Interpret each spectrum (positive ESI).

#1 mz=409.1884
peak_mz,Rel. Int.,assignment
115.0824,8,
121.1024,7,
125.1076,7,C7H13N2+
143.0754,7,
144.0791,15,C10H10N+
145.0486,8,C6H9O4+
146.0589,47,C9H8NO+
147.0589,21,
159.0994,11,
170.0562,12,C6H8N3O3+
188.0695,100,C11H10NO2+
189.0744,21,
205.0954,17,C11H13N2O2+
206.0939,8,
Interpretation: Best ion formula, uncertain: C22H25N4O4+. Confidence 0.60. Elutes at 1.7 min.

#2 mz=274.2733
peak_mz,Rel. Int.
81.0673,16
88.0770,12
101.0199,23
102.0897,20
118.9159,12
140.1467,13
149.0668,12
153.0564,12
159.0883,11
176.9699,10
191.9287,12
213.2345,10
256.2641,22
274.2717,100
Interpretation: Best ion formula, uncertain: C16H36NO2+. Elutes at 4.7 min.

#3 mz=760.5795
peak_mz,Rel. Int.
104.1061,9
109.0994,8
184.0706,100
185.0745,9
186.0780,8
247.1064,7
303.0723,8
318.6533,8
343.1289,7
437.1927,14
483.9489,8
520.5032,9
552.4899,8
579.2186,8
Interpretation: Best ion formula, uncertain: C42H83NO8P+. Elutes at 5.1 min.

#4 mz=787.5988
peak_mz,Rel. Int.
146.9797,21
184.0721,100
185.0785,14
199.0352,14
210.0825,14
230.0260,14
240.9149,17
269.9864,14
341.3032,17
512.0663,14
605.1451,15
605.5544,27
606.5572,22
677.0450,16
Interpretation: Best ion formula, uncertain: C44H85NO8P+. What was isolated is the M+1 isotope of that ion. Elutes at 5.5 min.

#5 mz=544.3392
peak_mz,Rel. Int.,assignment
103.0944,10,
106.0685,9,
119.0786,11,
146.9794,9,
184.0730,100,
185.0733,11,
215.1693,10,
250.1718,9,
267.1293,9,
273.0127,10,C10H10O7P+
282.2767,10,C18H36NO+
337.1021,10,
398.1809,10,
455.0680,13,
Interpretation: Ion C28H51NO7P+, likely [M+H]+ of C28H50NO7P; structure open. Confidence 0.75. Elutes at 5.6 min.

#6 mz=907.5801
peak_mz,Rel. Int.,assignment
182.1616,8,
246.1231,6,C11H21NO3P+
250.2568,8,
275.9108,7,
313.2737,36,
314.2753,14,
314.9490,7,
393.2974,7,
436.2797,13,
454.2921,100,
455.2902,14,
498.2571,12,
581.0045,8,
843.2044,7,
Interpretation: Best ion formula, uncertain: C42H89N2O14P2+. Confidence 0.58. Elutes at 5.8 min.

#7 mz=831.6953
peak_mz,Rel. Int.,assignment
101.1079,17,C5H13N2+
104.1044,14,
115.0738,12,C6H11O2+
184.0726,100,
211.1354,14,
278.0115,14,
308.2994,13,
404.8968,14,
446.1859,16,
464.2267,13,
502.3294,12,
578.4870,14,C32H69NO5P+
788.1827,15,
831.6905,14,C47H96N2O7P+ precursor
Interpretation: Tentatively the lipid SM 42:0;O4 (C47H97N2O8P, [M+H-H2O]+). Confidence 0.65. Elutes at 5.9 min.

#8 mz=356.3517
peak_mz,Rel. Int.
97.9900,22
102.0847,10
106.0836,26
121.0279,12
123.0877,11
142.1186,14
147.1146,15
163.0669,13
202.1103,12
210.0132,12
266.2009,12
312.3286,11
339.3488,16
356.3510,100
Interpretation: Best ion formula, uncertain: C22H46NO2+. Elutes at 6.2 min.

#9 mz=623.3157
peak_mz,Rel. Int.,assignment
176.9886,19,
189.9702,14,
203.0531,30,
265.0073,53,C6H11NaO8P+
266.0581,15,
283.0189,79,
341.3020,91,C21H41O3+
342.3029,15,
357.0518,20,C9H19NaO11P+
381.2960,31,
443.2499,64,C21H41NaO6P+
444.2536,17,
461.2582,42,
623.3143,100,C27H53NaO12P+ precursor
Interpretation: Likely the lipid LPI 18:0 (C27H53O12P, [M+Na]+). Confidence 0.75. Elutes at 6.2 min.

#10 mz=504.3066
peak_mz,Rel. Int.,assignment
145.9966,16,C2H6NNaO3P+
147.0762,11,
151.1713,9,
176.9947,11,
184.0716,13,
195.0053,25,
325.2413,9,
341.3050,68,C21H41O3+
342.3073,25,
443.2517,35,C21H41NaO6P+ (C2H7NO lost)
461.2627,100,C21H43NaO7P+ (C2H5N lost)
462.2643,39,
463.2688,17,
504.2999,9,C23H48NNaO7P+ precursor
Interpretation: Tentatively the lipid LPE 18:0 (C23H48NO7P, [M+Na]+). Confidence 0.60. Elutes at 6.5 min.

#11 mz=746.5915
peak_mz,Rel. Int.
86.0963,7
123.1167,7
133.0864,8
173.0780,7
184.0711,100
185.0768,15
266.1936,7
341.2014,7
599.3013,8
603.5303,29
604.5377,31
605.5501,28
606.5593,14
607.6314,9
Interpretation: By mass alone: 123.1167 C9H15+, 86.0963 C5H12N+. Formula: undetermined. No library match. Elutes at 6.6 min.

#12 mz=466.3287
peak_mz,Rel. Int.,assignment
82.0674,6,
89.0579,7,
98.9812,6,
141.0661,6,C4H14O3P+
155.0123,12,
173.0910,7,
184.0640,14,
267.1522,6,
294.3138,100,C20H40N+
295.3184,9,
312.3239,19,C20H42NO+
313.3319,8,
425.3153,6,
448.3183,7,C23H47NO5P+ (H2O lost)
Interpretation: Tentatively the lipid LPE O-18:1 (C23H48NO6P, [M+H]+). Confidence 0.58. Elutes at 6.7 min.

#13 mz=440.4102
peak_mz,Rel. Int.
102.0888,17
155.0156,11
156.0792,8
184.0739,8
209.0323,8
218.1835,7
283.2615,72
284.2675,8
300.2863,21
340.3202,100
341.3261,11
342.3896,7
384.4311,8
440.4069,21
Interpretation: Candidate ion formulas, none certain: C27H54NO3+ (48% of fragment height). The first would be C27H53NO3 as [M+H]+. Under C27H54NO3+: assigned ions: 340.3202 C21H42NO2+, 300.2863 C18H38NO2+, 283.2615 C18H35O2+. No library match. Elutes at 6.7 min.

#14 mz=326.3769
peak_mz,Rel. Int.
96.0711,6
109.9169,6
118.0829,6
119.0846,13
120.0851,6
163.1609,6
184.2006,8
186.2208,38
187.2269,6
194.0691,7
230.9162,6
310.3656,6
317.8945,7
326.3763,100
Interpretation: [M]+ of C22H48N; a weak lead is Didecyl-dimethylammonium, CCCCCCCCCC[N+](C)(C)CCCCCCCCCC or something close to it. Elutes at 6.9 min.

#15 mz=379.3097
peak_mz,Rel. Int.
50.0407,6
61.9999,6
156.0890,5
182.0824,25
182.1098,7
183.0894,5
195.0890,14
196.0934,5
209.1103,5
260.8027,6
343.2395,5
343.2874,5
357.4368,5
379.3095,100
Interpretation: Neutral losses: 2 H2O to 343.2874. Formula: undetermined. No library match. Elutes at 7.0 min.

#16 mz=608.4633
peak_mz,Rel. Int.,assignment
86.0937,13,
104.1083,13,
124.9975,21,
155.0056,24,
184.0725,100,
185.0779,15,
205.0051,13,
240.0918,13,
341.3062,21,C21H41O3+
372.1173,17,
425.3998,26,
426.3942,37,C26H52NO3+
449.3718,27,C25H54O4P+
608.4713,32,
Interpretation: Ion C32H67NO7P+, likely [M+H]+ of C32H66NO7P; structure open. Likely class: Glycerophospholipids. Confidence 0.84. Elutes at 7.0 min.

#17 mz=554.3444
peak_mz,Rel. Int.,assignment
98.9830,80,H4O4P+
99.1170,16,C7H15+
111.1165,13,C8H15+
116.0333,13,C4H6NO3+
142.1196,15,
155.0072,23,
173.0177,26,
184.0723,25,
259.1202,17,
271.0982,15,
369.3378,100,C23H45O3+
370.3386,49,
382.3312,16,C23H44NO3+
412.3791,13,C25H50NO3+
Interpretation: Likely the lipid LPS 20:0 (C26H52NO9P, [M+H]+). Confidence 0.75. Elutes at 7.1 min.

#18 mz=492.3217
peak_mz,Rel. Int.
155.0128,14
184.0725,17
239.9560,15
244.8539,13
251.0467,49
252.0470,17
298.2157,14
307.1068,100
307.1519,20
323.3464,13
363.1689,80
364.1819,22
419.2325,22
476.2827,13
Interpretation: Best ion formula, uncertain: C30H42N3O3+. Elutes at 7.5 min.

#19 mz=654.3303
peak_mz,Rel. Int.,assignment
184.0667,5,
190.1675,5,
239.0419,5,
337.0292,10,
338.0174,5,
393.0851,24,C15H23O8P2+
525.1794,28,C25H35O8P2+
526.1808,12,
581.2416,100,C29H43O8P2+ (C4H11N lost)
582.2455,34,
583.2446,9,
637.3044,49,C33H51O8P2+ (NH3 lost)
638.3077,33,
639.3033,7,
Interpretation: Best ion formula, uncertain: C33H54NO8P2+. The call may need more than this one scan. Confidence 0.66. Elutes at 7.8 min.
Ranked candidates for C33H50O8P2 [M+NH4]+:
  CC(C)(C)c1ccc(OP2(=O)OCC3(CO2)COP(=O)(Oc2ccc(C(C)(C)C)cc2C(C)(C)C)OC3)c(C(C)(C)C)c1 0.34
  none of these 0.66

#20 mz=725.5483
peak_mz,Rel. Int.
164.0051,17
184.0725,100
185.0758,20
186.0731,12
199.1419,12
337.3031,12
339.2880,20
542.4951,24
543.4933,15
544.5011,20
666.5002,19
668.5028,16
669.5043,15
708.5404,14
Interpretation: Formula: undetermined. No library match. Elutes at 7.9 min.

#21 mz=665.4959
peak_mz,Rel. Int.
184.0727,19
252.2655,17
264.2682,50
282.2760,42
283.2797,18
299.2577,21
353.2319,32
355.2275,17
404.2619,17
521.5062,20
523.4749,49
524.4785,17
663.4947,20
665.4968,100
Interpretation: Formula: undetermined. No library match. Elutes at 8.6 min.

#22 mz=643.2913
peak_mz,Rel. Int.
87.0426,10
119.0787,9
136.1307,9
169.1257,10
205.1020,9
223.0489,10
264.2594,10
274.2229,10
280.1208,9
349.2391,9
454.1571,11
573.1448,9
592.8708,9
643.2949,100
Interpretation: Composition C33H50NaO7P2+; not identified further. Another ion of the same compound would help confirm this. Elutes at 8.9 min.

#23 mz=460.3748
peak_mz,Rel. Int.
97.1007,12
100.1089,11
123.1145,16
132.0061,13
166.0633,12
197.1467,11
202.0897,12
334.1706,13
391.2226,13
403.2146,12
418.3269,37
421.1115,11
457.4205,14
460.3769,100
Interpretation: Neutral losses: C3H6 to 418.3269. By mass alone: 97.1007 C7H13+. Formula: undetermined. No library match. Elutes at 9.1 min.

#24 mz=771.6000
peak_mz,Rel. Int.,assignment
184.0714,100,
627.5343,10,
628.5400,14,C37H75NO4P+
629.5522,19,
631.5623,11,
633.5771,6,
709.5137,9,
710.5104,11,
756.5534,49,
758.5623,6,
767.5686,8,
768.5588,15,
769.5704,14,
771.6088,21,
Interpretation: Best ion formula, uncertain: C43H84N2O7P+. Elutes at 9.3 min.

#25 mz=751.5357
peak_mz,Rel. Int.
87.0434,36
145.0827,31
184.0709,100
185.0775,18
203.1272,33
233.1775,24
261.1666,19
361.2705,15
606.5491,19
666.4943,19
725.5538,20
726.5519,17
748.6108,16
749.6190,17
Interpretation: By mass alone: 87.0434 C4H7O2+. Formula: undetermined. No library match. Elutes at 9.3 min.

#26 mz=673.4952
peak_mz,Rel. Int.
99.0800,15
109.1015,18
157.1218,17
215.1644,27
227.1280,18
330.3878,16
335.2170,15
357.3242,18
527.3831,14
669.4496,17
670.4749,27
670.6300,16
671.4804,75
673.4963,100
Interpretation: By mass alone: 109.1015 C8H13+. Formula: undetermined. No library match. Elutes at 9.4 min.

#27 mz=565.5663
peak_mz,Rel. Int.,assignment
80.8778,12,
156.0617,12,
175.1528,13,
252.2659,13,C17H34N+
281.2932,41,C18H37N2+
282.2770,74,C18H36NO+
283.2820,42,
299.3043,52,C18H39N2O+
309.3242,23,C20H41N2+
310.3085,100,C20H40NO+
311.3164,47,
327.3379,24,C20H43N2O+
425.3986,72,
426.4118,11,
Interpretation: Best ion formula, uncertain: C36H73N2O2+. Confidence 0.60. Elutes at 9.4 min.
Ranked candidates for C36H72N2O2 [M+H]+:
  N-[2-(hexadecanoylamino)ethyl]octadecanamide, CCCCCCCCCCCCCCCCCC(=O)NCCNC(=O)CCCCCCCCCCCCCCC 0.29
  N-[4-(hexadecanoylamino)butyl]hexadecanamide, CCCCCCCCCCCCCCCC(=O)NCCCCNC(=O)CCCCCCCCCCCCCCC 0.08
  none of these 0.63

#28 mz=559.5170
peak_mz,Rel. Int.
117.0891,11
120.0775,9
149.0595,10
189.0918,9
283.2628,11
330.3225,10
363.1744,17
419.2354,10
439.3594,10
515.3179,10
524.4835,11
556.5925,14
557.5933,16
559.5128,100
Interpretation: Best ion formula, uncertain: C34H68N2NaO2+. Another ion of the same compound would help confirm this. Elutes at 9.5 min.

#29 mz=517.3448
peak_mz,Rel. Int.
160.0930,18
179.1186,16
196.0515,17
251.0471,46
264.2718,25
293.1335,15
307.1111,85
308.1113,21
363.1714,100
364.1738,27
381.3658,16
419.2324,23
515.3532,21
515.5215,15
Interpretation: Formula: undetermined. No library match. Elutes at 9.5 min.

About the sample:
Study organism: Homo sapiens
MS platform: maXis
Preparation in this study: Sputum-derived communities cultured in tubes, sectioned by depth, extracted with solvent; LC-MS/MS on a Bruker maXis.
Material: sputum culture section
Treatment: tobramycin
Title: 3D WinCF Tubes
Accession: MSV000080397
